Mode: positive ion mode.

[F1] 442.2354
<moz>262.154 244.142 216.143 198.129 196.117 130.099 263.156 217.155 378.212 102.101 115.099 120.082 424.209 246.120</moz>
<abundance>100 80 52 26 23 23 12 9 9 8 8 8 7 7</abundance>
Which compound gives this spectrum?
Small ions: 102.101 C4H12N3+. RT 2.4 min.

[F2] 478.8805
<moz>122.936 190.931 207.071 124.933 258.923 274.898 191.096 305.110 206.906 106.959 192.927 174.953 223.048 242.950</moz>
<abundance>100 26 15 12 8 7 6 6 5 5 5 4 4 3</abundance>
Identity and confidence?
Reads as inorganic or metal-containing ion. RT 1.3 min.

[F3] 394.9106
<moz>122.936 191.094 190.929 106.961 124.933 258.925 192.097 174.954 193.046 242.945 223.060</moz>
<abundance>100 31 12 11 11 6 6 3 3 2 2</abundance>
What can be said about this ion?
Reads as inorganic or metal-containing ion. RT 1.3 min.

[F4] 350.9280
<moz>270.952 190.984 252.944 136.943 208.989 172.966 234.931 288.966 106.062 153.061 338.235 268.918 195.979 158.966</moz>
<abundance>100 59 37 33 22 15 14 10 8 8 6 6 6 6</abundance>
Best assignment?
Reads as inorganic or metal-containing ion. RT 5.0 min.

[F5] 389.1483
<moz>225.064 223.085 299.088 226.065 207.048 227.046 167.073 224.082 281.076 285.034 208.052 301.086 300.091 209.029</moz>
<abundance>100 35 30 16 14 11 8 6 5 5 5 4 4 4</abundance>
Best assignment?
Reads as metal adduct ion. RT 11.2 min.

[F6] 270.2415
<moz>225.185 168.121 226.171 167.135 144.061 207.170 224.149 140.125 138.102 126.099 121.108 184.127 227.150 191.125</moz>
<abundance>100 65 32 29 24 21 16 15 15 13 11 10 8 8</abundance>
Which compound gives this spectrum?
Best ion formula, uncertain: C16H32NO2+. Much of the strong signal is not assigned to this ion. RT 12.5 min.

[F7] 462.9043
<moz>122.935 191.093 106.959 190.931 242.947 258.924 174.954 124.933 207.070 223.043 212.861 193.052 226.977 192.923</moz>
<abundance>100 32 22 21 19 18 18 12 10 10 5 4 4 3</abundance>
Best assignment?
Reads as inorganic or metal-containing ion. RT 1.3 min.

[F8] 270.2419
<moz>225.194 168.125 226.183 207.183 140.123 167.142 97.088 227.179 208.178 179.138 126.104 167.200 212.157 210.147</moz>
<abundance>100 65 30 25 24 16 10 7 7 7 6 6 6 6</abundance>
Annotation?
Best ion formula, uncertain: C16H32NO2+. This scan alone may not settle the call. Much of the strong signal is not assigned to this ion. RT 13.8 min.

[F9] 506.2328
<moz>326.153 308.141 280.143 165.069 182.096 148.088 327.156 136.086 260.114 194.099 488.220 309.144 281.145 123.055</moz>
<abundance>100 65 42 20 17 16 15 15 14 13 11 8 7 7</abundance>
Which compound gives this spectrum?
Losses from the precursor: H2O to 488.220. Ranked ion formulas (unconfirmed): C25H36N3O6S+ (score 0.15, explains 100%); C21H36N3O11+ (score 0.10, explains 95%). RT 5.3 min.

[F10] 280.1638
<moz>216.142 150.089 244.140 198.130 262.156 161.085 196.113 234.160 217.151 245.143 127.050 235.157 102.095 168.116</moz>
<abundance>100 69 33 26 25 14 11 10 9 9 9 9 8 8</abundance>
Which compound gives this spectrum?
Losses from the precursor: 2 H2O to 244.140, CH2O2 to 234.160. RT 2.3 min.

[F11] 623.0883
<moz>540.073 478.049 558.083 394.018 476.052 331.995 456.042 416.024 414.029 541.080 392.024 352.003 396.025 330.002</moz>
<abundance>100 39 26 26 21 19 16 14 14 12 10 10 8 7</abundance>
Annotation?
Ranked ion formulas (unconfirmed): C18H29N2O18P2+ (score 0.10, explains 100%). RT 12.6 min.

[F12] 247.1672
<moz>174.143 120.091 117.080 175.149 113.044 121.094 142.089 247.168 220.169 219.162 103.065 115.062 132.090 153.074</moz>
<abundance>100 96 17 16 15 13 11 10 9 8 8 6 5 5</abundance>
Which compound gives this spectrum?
Best ion formula, uncertain: C14H24NaO2+. Much of the strong signal is not assigned to this ion. RT 9.5 min.

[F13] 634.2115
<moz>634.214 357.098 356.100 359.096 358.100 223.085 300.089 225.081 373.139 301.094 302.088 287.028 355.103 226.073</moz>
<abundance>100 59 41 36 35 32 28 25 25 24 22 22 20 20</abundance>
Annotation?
Ranked ion formulas (unconfirmed): C30H36NO14+ (score 0.20, explains 100%). RT 12.5 min.

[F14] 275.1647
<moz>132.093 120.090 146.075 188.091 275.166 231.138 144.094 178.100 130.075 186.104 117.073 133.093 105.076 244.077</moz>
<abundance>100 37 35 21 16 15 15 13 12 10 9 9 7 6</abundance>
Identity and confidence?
Best ion formula, uncertain: C17H23O3+. RT 8.7 min.
Peak assignments: 275.166: precursor | 231.138: C15H19O2+ (C2H4O lost)
Possible structures for C17H22O3 [M+H]+ (probability): Carbestrol, CCC1=C(c2ccc(OC)cc2)CCC(C(=O)O)C1C 0.10 | none of these 0.90

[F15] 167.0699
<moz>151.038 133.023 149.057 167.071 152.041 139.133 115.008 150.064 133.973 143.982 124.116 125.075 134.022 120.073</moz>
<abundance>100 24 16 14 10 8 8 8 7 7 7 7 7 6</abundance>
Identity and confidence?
Best ion formula, uncertain: C9H11O3+. RT 9.2 min.
Peak assignments: 167.071: precursor | 151.038: C8H7O3+ (CH4 lost)
Possible structures for C9H10O3 [M+H]+ (probability): Paeonol, COc1ccc(C(C)=O)c(O)c1 0.30 | Acetovanillone, COc1cc(C(C)=O)ccc1O 0.04 | none of these 0.66

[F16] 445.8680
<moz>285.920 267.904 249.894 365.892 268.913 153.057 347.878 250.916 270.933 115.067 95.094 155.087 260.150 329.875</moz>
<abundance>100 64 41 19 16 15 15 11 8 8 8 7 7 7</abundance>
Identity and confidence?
Reads as inorganic or metal-containing ion. This scan alone may not settle the call. RT 4.2 min.

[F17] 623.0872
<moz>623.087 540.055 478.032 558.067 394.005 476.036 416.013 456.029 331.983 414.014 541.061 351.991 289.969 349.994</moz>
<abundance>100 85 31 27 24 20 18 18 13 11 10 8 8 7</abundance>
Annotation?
Ranked ion formulas (unconfirmed): C18H29N2O18P2+ (score 0.08, explains 100%). RT 11.5 min.

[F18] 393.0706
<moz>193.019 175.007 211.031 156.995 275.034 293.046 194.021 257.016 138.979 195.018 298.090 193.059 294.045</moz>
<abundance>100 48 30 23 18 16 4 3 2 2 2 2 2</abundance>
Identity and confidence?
Ranked ion formulas (unconfirmed): C12H17N4O9S+ (score 0.26, explains 100%). RT 3.9 min.

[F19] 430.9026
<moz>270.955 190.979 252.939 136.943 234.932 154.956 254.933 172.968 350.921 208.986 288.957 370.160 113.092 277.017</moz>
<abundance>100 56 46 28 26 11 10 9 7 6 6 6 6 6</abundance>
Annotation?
Reads as inorganic or metal-containing ion. RT 4.9 min.

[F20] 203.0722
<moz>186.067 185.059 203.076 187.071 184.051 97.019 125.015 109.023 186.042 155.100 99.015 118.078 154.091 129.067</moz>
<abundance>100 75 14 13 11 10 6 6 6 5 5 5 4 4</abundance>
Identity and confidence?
Ranked ion formulas (unconfirmed): C12H11O3+ (score 0.72, explains 40%). RT 10.1 min.

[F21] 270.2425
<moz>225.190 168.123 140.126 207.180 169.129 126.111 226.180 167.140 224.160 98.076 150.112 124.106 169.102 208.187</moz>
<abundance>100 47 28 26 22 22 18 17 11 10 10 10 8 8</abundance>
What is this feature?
Best ion formula, uncertain: C16H32NO2+. Much of the strong signal is not assigned to this ion. RT 13.2 min.

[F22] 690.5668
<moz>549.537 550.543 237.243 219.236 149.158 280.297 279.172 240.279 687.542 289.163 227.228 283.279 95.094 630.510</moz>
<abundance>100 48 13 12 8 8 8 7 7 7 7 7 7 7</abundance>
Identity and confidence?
Ranked ion formulas (unconfirmed): C42H76NO6+ (score 0.44, explains 71%). RT 12.3 min.

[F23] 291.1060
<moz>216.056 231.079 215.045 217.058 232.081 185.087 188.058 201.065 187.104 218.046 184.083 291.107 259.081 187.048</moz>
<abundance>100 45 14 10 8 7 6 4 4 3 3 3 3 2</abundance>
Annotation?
Reads as metal adduct ion. RT 10.3 min.

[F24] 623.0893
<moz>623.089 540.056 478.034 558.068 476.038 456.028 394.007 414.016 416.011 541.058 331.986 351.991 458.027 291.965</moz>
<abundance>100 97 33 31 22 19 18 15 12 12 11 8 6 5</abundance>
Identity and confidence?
Ranked ion formulas (unconfirmed): C18H29N2O18P2+ (score 0.09, explains 100%). RT 1.9 min.

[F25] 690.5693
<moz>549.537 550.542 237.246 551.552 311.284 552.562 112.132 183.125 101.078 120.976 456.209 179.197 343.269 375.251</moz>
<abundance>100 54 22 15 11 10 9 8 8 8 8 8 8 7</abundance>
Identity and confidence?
Ranked ion formulas (unconfirmed): C42H76NO6+ (score 0.19, explains 69%). RT 11.1 min.

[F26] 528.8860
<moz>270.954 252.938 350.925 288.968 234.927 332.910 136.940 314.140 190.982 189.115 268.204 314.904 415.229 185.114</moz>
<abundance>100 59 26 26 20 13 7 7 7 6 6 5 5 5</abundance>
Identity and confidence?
Reads as inorganic or metal-containing ion. RT 4.8 min.

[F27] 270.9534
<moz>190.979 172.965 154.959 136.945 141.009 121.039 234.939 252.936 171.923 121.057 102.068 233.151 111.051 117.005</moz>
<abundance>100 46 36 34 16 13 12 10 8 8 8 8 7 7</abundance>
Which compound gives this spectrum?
Reads as inorganic or metal-containing ion. RT 5.0 min.

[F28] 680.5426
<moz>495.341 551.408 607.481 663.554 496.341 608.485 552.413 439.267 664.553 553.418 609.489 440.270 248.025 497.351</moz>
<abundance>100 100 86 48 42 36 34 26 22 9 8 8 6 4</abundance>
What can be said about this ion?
Ranked ion formulas (unconfirmed): C35H74N3O9+ (score 0.09, explains 82%). RT 13.5 min.

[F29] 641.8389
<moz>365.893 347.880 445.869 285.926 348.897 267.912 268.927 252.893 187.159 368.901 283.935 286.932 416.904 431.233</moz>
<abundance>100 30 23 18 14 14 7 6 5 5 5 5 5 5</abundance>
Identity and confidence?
Reads as inorganic or metal-containing ion. This scan alone may not settle the call. RT 4.8 min.

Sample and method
Study organism: Colostethus panamansis
MS platform: maXis
Study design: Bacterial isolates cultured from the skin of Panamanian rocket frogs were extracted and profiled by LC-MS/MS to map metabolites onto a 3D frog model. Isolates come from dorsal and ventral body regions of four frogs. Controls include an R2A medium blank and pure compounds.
Medium: R2A broth
Setting: ventral skin
Extract: ethyl acetate
Study: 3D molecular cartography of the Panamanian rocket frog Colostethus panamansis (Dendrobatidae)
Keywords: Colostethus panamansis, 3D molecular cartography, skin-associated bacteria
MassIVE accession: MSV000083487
